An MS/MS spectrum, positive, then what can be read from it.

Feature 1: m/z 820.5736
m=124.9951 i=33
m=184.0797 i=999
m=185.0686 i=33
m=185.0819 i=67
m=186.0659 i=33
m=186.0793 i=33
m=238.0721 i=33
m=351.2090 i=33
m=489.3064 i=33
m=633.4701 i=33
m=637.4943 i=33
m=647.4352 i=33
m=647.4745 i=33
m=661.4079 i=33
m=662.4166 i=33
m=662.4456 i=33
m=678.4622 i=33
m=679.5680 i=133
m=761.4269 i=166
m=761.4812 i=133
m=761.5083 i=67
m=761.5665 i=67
Best ion formula, uncertain: C45H84NNaO8P+. This ion alone may not settle the call. RT 2.4 min.

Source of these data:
Organism: Homo sapiens
Mass spectrometer: ABI Sciex 6600 TripleTOF
Study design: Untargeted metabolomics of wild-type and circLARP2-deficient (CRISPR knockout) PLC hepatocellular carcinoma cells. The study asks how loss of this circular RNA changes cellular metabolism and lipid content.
Genotype: wild type
Material: Cultured cells
Strain: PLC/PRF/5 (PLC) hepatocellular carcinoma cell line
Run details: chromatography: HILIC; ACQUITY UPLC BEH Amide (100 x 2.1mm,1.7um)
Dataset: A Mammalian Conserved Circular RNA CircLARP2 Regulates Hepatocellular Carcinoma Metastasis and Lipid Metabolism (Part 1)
